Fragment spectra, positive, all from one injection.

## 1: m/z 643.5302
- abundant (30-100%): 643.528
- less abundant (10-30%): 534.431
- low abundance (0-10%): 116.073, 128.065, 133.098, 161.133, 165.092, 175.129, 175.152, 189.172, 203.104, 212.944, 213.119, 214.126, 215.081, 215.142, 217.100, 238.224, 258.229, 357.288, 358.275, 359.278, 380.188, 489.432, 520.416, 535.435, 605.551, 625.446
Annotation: No formula scored well. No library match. It comes off at 11.8 min.

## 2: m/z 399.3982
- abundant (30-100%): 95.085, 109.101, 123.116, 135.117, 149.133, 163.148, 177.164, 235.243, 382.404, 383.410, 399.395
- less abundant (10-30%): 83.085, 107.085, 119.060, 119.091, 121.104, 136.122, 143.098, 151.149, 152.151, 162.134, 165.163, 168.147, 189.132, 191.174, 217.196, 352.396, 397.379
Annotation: Small ions: 163.148 C12H19+, 149.133 C11H17+, 135.117 C10H15+, 123.116 C9H15+, 109.101 C8H13+, 95.085 C7H11+, 83.085 C6H11+. No formula scored well. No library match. It comes off at 11.7 min.

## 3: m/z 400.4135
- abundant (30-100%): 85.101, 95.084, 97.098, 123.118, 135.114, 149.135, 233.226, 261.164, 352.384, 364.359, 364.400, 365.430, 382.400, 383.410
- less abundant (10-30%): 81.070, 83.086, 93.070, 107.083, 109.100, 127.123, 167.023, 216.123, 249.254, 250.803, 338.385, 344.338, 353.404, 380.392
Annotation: Small ions: 127.123 C7H15N2+, 93.070 C7H9+, 85.101 C6H13+, 83.086 C6H11+, 81.070 C6H9+. No formula scored well. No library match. It comes off at 11.5 min.

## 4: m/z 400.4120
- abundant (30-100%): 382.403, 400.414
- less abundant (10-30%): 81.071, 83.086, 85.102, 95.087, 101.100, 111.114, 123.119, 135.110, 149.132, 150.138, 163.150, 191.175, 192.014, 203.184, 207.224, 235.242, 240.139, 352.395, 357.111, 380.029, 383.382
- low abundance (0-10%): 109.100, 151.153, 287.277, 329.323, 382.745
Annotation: Small ions: 149.132 C11H17+, 85.102 C6H13+. No formula scored well. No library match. It comes off at 11.6 min.

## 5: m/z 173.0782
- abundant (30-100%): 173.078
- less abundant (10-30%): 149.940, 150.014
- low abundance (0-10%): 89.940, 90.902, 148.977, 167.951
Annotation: Reads as inorganic or metal-containing ion. This scan alone may not settle the call. Confidence 0.78. It comes off at 11.4 min.

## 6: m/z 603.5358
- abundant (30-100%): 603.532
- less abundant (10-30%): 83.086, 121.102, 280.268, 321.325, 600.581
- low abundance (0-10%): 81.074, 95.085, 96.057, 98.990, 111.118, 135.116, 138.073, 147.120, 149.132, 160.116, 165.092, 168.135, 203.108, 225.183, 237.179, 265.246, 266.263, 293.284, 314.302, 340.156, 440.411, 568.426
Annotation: Ion formula probably C39H71O4+. It comes off at 11.8 min.

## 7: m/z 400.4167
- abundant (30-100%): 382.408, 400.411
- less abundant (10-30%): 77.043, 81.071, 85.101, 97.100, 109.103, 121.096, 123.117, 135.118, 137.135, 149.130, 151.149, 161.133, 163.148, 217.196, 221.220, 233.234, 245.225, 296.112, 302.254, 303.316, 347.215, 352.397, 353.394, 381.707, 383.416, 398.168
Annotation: Small ions: 163.148 C12H19+, 161.133 C12H17+, 151.149 C11H19+, 123.117 C9H15+, 85.101 C6H13+. No formula scored well. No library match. It comes off at 11.6 min.

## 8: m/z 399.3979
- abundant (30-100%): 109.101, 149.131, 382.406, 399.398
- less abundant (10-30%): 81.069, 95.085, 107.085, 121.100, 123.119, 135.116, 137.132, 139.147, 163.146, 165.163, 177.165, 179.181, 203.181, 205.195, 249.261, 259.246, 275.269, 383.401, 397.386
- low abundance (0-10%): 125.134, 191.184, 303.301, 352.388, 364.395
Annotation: Ion formula probably C29H51+. It comes off at 11.8 min.

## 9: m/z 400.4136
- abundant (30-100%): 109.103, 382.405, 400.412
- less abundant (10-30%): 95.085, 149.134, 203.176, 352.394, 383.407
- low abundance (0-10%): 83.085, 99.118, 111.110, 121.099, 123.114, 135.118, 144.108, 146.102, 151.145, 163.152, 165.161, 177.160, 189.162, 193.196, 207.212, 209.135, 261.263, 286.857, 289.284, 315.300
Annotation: Ion formula probably C25H54NO2+. Confidence 0.68. It comes off at 11.7 min.
Fragment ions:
- 400.412 C25H54NO2+ precursor
- 382.405 C25H52NO+ loss of H2O
- 352.394 C24H50N+ loss of CH4O2
- 193.196 C14H25+
- 135.118 C10H15+
- 95.085 C7H11+
- 83.085 C6H11+

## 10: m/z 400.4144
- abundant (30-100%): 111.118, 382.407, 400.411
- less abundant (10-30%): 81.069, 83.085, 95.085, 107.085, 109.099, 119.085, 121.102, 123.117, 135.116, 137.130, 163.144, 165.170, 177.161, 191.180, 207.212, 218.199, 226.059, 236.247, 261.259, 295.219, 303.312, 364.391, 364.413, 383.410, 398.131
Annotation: Small ions: 163.144 C7H19N2O2+, 123.117 C9H15+, 121.102 C9H13+, 119.085 C9H11+, 107.085 C8H11+, 95.085 C7H11+, 83.085 C6H11+, 81.069 C6H9+. No formula scored well. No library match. It comes off at 11.6 min.

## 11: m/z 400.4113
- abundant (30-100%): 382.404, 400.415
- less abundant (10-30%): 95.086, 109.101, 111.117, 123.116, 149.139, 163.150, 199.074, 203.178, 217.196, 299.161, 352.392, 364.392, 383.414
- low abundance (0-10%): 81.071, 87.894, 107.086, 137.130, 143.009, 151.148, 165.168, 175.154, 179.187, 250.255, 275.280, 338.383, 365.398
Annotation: Small ions: 151.148 C11H19+, 123.116 C9H15+, 111.117 C8H15+, 109.101 C8H13+, 95.086 C7H11+. No formula scored well. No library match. It comes off at 11.7 min.

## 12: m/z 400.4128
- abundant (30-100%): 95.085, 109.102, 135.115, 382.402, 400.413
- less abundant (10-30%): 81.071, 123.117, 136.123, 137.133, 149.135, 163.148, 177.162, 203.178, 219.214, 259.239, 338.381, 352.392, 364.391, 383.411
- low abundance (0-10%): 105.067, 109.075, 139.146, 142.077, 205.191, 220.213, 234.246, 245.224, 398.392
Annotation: Ion formula probably C25H54NO2+. This scan alone may not settle the call. It comes off at 11.7 min.

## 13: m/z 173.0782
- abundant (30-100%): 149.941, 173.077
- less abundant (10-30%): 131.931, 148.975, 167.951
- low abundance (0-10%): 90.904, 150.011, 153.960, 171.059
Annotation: Reads as inorganic or metal-containing ion. Confidence 0.80. It comes off at 11.4 min.

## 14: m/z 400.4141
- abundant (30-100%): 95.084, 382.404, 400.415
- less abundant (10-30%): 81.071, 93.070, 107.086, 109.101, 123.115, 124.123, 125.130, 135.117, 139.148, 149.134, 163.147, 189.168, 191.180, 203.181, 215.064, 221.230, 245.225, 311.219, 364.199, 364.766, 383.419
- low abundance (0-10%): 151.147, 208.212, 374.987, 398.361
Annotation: Ion formula probably C25H54NO2+. It comes off at 11.6 min.

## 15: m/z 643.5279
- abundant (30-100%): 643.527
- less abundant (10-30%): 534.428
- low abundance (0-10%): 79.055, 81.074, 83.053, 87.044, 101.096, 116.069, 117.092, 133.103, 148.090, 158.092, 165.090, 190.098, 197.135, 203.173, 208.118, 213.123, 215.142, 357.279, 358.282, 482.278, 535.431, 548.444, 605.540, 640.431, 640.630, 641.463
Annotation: Ion formula probably C39H72NaO5+. This ion alone may not settle the call. It comes off at 11.8 min.

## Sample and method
Source: Homo sapiens
Acquired on: maXis
Run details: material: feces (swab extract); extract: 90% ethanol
Data set: AMG 500 09202016
Repository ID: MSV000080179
